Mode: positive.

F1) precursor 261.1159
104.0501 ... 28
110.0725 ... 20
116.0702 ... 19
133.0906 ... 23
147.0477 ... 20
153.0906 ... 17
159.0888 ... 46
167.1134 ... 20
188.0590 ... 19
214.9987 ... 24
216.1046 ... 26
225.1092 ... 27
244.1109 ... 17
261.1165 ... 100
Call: Small ions: 104.0501 C7H6N+. RT = 120 s

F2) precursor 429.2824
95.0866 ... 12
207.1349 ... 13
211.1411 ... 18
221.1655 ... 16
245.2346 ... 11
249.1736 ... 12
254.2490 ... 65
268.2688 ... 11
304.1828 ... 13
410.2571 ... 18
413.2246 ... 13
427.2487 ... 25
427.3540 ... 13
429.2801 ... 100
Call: Small ions: 95.0866 C7H11+. RT = 304 s

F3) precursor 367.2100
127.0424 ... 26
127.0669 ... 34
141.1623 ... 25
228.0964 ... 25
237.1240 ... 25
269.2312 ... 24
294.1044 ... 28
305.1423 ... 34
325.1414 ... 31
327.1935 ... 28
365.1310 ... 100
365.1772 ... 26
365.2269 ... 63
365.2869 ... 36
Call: No annotation. RT = 331 s

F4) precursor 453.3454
81.0317 ... 24
115.1123 ... 75 "C7H15O+"
117.0920 ... 46 "C6H13O2+"
173.1543 ... 100 "C10H21O2+"
175.1333 ... 38 "C9H19O3+"
231.1957 ... 23 "C13H27O3+"
233.1752 ... 26 "C12H25O4+"
234.1797 ... 9
291.2146 ... 20
347.2754 ... 10
349.2567 ... 10 "C18H37O6+ (loss of C5H12O2)"
375.3454 ... 14 "C22H47O4+ (loss of CH2O4)"
429.2783 ... 11
453.3475 ... 13 "C23H49O8+ (precursor)"
Call: Tentative composition C23H49O8+. RT = 477 s.
Candidates for C23H48O8 [M+H]+, with the chance of each: 7% CCOC(C)COC(C)COC(C)COC(C)COC(C)COC(C)COC(C)CO; 7% CCOCC(C)OCC(C)OCC(C)OCC(C)OCC(C)OCC(C)OCC(C)O; 86% none of these

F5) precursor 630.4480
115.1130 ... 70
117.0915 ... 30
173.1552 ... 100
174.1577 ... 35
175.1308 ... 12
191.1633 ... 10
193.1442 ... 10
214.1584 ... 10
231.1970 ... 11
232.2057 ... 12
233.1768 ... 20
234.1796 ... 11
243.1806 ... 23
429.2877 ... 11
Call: Small ions: 173.1552 C10H21O2+, 115.1130 C7H15O+. RT = 537 s

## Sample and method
Sample origin: Homo sapiens
MS platform: maXis
Preparation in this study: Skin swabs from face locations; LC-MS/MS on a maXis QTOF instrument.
Material: facial skin swab
Time: day 1, 0 hours after first use
Treatment: Colgate facial cleanser
Project: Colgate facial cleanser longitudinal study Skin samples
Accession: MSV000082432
